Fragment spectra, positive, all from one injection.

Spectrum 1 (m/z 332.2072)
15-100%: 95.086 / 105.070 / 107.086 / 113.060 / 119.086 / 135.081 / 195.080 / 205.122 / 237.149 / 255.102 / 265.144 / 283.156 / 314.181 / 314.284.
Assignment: Low-mass fragments fit 119.086 C9H11+, 113.060 C6H9O2+, 107.086 C8H11+, 105.070 C8H9+, 95.086 C7H11+. It comes off at 8.6 min.

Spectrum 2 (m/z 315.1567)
15-100%: 81.070 [C6H9+] / 95.086 [C7H11+] / 107.086 [C8H11+] / 109.101 [C8H13+] / 133.101 [C10H13+] / 157.101 [C12H13+] / 161.096 [C11H13O+] / 187.037 [C9H8NaO3+] / 269.190 / 297.184 / 315.157 [C17H24NaO4+ precursor]. 0-15%: 119.086 [C9H11+] / 145.102 [C11H13+] / 165.053 [C7H10NaO3+].
Assignment: Likely formula C17H24O4 ([M+Na]+, ion C17H24NaO4+). It comes off at 8.2 min.

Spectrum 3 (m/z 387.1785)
15-100%: 327.157 [C18H24NaO4+ (loss of C2H4O2)] / 387.178 [C20H28NaO6+ precursor]. 0-15%: 206.154 / 207.158 / 221.134 [C17H17+] / 224.165 / 225.168 / 249.128 [C18H17O+] / 267.138 [C18H19O2+] / 295.172 / 299.162 [C17H24NaO3+ (loss of C3H4O3)] / 345.168 [C18H26NaO5+ (loss of C2H2O)] / 346.171 / 359.184 [C19H28NaO5+ (loss of CO)].
Assignment: Tentative composition C20H28NaO6+. It comes off at 7.9 min.

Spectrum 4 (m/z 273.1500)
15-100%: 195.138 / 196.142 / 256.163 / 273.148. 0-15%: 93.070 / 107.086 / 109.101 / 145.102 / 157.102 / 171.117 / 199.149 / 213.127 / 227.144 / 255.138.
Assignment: Neutral losses: C2H2O3 to 199.149. Low-mass fragments fit 171.117 C13H15+, 157.102 C12H13+, 145.102 C11H13+, 109.101 C8H13+, 107.086 C8H11+, 93.070 C7H9+. It comes off at 8.4 min.

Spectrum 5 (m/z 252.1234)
15-100%: 196.061 [C9H10NO4+ (loss of C4H8)] / 224.092 [C11H14NO4+ (loss of C2H4)] / 252.124 [C13H18NO4+ precursor]. 0-15%: 178.050 [C9H8NO3+ (loss of C4H10O)].
Assignment: [M+H]+ of C13H17NO4, probably CCOC(=O)c1cc(C(=O)OCC)c(C)nc1C. Likely class: Pyridines and derivatives. It comes off at 9.0 min.
Chance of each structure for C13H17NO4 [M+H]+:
  CCOC(=O)c1cc(C(=O)OCC)c(C)nc1C: 73%
  diethyl 2-ethylpyridine-3,5-dicarboxylate, CCOC(=O)c1cnc(CC)c(C(=O)OCC)c1: 8%
  other: 19%

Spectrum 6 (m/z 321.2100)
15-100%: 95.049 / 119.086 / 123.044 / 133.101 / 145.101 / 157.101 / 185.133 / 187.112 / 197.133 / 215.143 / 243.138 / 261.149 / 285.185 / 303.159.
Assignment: Low-mass fragments fit 157.101 C12H13+, 145.101 C11H13+, 133.101 C10H13+, 119.086 C9H11+, 95.049 C6H7O+. It comes off at 8.3 min.

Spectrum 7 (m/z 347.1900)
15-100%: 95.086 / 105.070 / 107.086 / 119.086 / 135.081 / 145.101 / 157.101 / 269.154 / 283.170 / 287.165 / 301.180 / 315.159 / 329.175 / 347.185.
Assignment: Reads as calcium adduct ion (CaC16H34NO2Cl+). It comes off at 8.7 min.

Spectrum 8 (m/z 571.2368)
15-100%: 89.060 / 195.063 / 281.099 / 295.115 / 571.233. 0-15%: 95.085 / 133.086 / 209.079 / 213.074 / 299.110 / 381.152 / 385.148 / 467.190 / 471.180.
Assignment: Formula candidates: C25H40NaO13+ (score 0.57, explains 96%). Top candidate: [M+Na]+ of C25H40O13. If C25H40NaO13+: fragment formulas: 385.148 C16H26NaO9+, 381.152 C17H26NaO8+, 299.110 C12H20NaO7+, 295.115 C13H20NaO6+, 281.099 C12H18NaO6+, 213.074 C8H14NaO5+, 209.079 C9H14NaO4+, 195.063 C8H12NaO4+, 133.086 C6H13O3+, 95.085 C7H11+, 89.060 C4H9O2+. It comes off at 9.3 min.

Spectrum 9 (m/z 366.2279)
15-100%: 111.117 [C8H15+] / 129.127 [C8H17O+] / 243.138 / 257.153 [C17H21O2+] / 271.133 [C17H19O3+ (loss of C3H13NO2)] / 285.185 [C19H25O2+ (loss of CH7NO3)] / 303.159 [C18H23O4+ (loss of C2H9NO)] / 313.180 [C20H25O3+ (loss of 2 H2O + NH3)] / 317.139 / 331.154 / 331.191 [C20H27O4+ (loss of H2O + NH3)] / 349.165 / 349.202 [C20H29O5+ (loss of NH3)] / 366.231 [C20H32NO5+ precursor].
Assignment: Likely formula C20H28O5 ([M+NH4]+, ion C20H32NO5+). It comes off at 8.0 min.

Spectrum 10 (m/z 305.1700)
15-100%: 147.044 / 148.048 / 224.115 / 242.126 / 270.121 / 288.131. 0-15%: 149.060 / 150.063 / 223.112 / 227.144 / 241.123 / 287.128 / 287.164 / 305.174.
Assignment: Reads as calcium adduct ion (CaC13H31NO2S+). It comes off at 7.5 min.

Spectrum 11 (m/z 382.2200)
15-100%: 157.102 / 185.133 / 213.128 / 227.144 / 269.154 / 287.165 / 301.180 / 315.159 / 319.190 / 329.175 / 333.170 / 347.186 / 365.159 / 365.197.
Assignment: Low-mass fragments fit 157.102 C12H13+. It comes off at 8.0 min.

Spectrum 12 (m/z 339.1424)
15-100%: 225.128 / 243.138 / 261.149 / 321.170 / 339.142 [C15H24NaO7+ precursor]. 0-15%: 107.086 [C8H11+] / 119.086 [C9H11+] / 159.117 [C12H15+] / 183.117 [C14H15+] / 197.133 / 201.128 [C14H17O+] / 215.143 / 253.123 / 275.165.
Assignment: Likely formula C15H24O7 ([M+Na]+, ion C15H24NaO7+). This ion alone may not settle the call. It comes off at 7.7 min.

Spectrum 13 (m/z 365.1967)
15-100%: 81.070 [C6H9+] / 95.086 [C7H11+] / 107.086 [C8H11+] / 145.101 [C11H13+] / 159.117 [C12H15+] / 231.138 [C15H19O2+] / 255.175 [C18H23O+] / 283.122 / 283.169 [C19H23O2+ (loss of CH6O4)] / 301.133 / 319.144 / 329.175 [C20H25O4+ (loss of 2 H2O)] / 347.186 [C20H27O5+ (loss of H2O)] / 365.195 [C20H29O6+ precursor].
Assignment: Tentative composition C20H29O6+. It comes off at 8.6 min.

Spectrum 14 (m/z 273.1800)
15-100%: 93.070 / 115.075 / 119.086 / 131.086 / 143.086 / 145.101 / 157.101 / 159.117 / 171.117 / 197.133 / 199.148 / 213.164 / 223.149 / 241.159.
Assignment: Low-mass fragments fit 115.075 C6H11O2+, 93.070 C7H9+. It comes off at 7.5 min.

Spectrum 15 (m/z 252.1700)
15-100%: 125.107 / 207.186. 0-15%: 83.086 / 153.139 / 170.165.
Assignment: Low-mass fragments fit 170.165 C9H20N3+, 153.139 C9H17N2+, 125.107 C7H13N2+, 83.086 C6H11+. Formula candidates: C13H22N3O2+ (score 0.13, explains 82%). It comes off at 7.5 min.

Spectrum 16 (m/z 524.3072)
15-100%: 99.044 [C5H7O2+]. 0-15%: 81.070 [C6H9+] / 89.060 [C4H9O2+] / 95.049 [C6H7O+] / 99.081 [C6H11O+] / 107.086 [C8H11+] / 109.101 [C8H13+] / 121.101 [C9H13+] / 123.117 [C9H15+] / 130.087 / 143.107 [C8H15O2+] / 215.128 [C11H19O4+] / 259.155 [C13H23O5+] / 489.251.
Assignment: Likely formula C24H42O11 ([M+NH4]+, ion C24H46NO11+). It comes off at 8.2 min.

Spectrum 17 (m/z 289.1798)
15-100%: 93.070 [C7H9+] / 105.070 [C8H9+] / 169.101 [C13H13+] / 197.133 [C15H17+ (loss of C3H8O3)] / 211.148 [C16H19+ (loss of C2H6O3)] / 215.143 [C15H19O+ (loss of C3H6O2)] / 225.128 [C16H17O+ (loss of C2H8O2)] / 228.089 / 242.105 / 243.138 [C16H19O2+ (loss of C2H6O)] / 257.129 / 271.133 / 271.169 [C18H23O2+ (loss of H2O)] / 289.180 [C18H25O3+ precursor].
Assignment: Tentative composition C18H25O3+. It comes off at 7.3 min.

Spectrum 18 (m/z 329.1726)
15-100%: 179.068 [C8H12NaO3+] / 329.173 [C18H26NaO4+ precursor]. 0-15%: 129.018 [C5H5O4+] / 139.003 / 157.013 / 185.081 [C9H13O4+] / 207.063 [C9H12NaO4+].
Assignment: Likely formula C18H26O4 ([M+Na]+, ion C18H26NaO4+). It comes off at 9.6 min.

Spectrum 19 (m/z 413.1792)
15-100%: 213.074 [C8H14NaO5+] / 223.094 [C10H16NaO4+] / 309.131 [C14H22NaO6+] / 413.179 [C18H30NaO9+ precursor]. 0-15%: 127.037 [C4H8NaO3+] / 195.063 [C8H12NaO4+] / 209.079 [C9H14NaO4+] / 227.089 [C9H16NaO5+] / 299.110 [C12H20NaO7+] / 313.125 [C13H22NaO7+] / 353.176.
Assignment: Likely formula C18H30O9 ([M+Na]+, ion C18H30NaO9+). It comes off at 8.2 min.

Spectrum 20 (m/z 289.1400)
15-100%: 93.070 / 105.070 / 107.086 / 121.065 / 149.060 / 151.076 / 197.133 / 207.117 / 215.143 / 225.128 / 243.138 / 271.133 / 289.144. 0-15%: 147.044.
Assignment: Low-mass fragments fit 121.065 C8H9O+, 107.086 C8H11+, 105.070 C8H9+, 93.070 C7H9+. It comes off at 7.8 min.

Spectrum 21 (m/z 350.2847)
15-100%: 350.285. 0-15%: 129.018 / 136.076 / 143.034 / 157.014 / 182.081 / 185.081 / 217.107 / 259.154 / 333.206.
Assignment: Low-mass fragments fit 143.034 C6H7O4+, 136.076 C8H10NO+, 129.018 C5H5O4+. It comes off at 9.7 min.

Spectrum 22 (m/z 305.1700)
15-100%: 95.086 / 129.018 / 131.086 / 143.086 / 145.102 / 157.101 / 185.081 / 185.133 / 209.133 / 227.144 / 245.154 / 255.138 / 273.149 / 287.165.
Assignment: Low-mass fragments fit 157.101 C12H13+, 145.102 C11H13+, 143.086 C11H11+, 131.086 C10H11+, 129.018 C5H5O4+, 95.086 C7H11+. It comes off at 9.4 min.

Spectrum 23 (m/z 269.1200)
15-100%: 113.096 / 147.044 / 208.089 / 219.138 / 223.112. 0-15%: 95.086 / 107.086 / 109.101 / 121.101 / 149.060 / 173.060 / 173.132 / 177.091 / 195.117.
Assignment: Reads as calcium adduct ion (CaC10H26O3Cl+). It comes off at 7.6 min.

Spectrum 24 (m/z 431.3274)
15-100%: 210.149 [C12H20NO2+] / 431.328 [C26H43N2O3+ precursor]. 0-15%: 93.070 [C7H9+] / 95.086 [C7H11+] / 105.070 [C8H9+] / 107.086 [C8H11+] / 119.086 [C9H11+] / 121.101 [C9H13+] / 133.101 [C10H13+] / 135.117 [C10H15+] / 145.102 [C11H13+] / 161.133 [C12H17+] / 203.144 [C14H19O+] / 212.165 [C12H22NO2+].
Assignment: Likely formula C26H42N2O3 ([M+H]+, ion C26H43N2O3+). It comes off at 7.5 min.

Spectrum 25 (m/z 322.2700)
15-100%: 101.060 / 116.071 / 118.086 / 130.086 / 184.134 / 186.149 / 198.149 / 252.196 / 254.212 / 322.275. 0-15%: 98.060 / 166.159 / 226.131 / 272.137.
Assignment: Low-mass fragments fit 130.086 C6H12NO2+, 118.086 C5H12NO2+, 116.071 C5H10NO2+, 101.060 C5H9O2+, 98.060 C5H8NO+. It comes off at 8.0 min.

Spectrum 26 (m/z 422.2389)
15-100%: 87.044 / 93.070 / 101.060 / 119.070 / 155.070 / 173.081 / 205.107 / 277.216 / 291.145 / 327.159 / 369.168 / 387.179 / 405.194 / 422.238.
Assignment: Low-mass fragments fit 173.081 C8H13O4+, 155.070 C8H11O3+, 119.070 C5H11O3+, 101.060 C5H9O2+, 93.070 C7H9+, 87.044 C4H7O2+. Formula candidates: C19H36NO9+ (score 0.28, explains 64%). It comes off at 7.5 min.

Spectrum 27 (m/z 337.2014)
15-100%: 119.086 [C9H11+] / 131.086 [C10H11+] / 143.086 [C11H11+] / 145.101 [C11H13+] / 157.101 [C12H13+] / 185.133 [C14H17+] / 199.149 [C15H19+] / 227.144 [C16H19O+] / 245.154 [C16H21O2+ (loss of C3H8O3)] / 255.138 [C17H19O2+ (loss of C2H10O3)] / 273.149 [C17H21O3+ (loss of C2H8O2)] / 287.164 [C18H23O3+ (loss of CH6O2)] / 305.174 [C18H25O4+ (loss of CH4O)] / 337.201 [C19H29O5+ precursor].
Assignment: Likely formula C19H28O5 ([M+H]+, ion C19H29O5+). It comes off at 8.9 min.

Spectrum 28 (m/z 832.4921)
15-100%: 89.060 [C4H9O2+] / 99.044 [C5H7O2+]. 0-15%: 133.086 [C6H13O3+] / 143.070 [C7H11O3+].
Assignment: Likely formula C38H70O18 ([M+NH4]+, ion C38H74NO18+). It comes off at 8.7 min.

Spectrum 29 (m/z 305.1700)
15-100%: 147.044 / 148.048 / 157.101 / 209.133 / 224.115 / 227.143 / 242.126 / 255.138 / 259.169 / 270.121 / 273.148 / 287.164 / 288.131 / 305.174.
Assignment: Reads as calcium adduct ion (CaC13H31NO2S+). It comes off at 8.4 min.

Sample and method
Species named by the depositors: Coral reef
Setting: coral reef, Mo'orea (mesocosm incubation)
Material: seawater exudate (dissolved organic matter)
Project: IIN - Coral Reef Metabolites Moorea
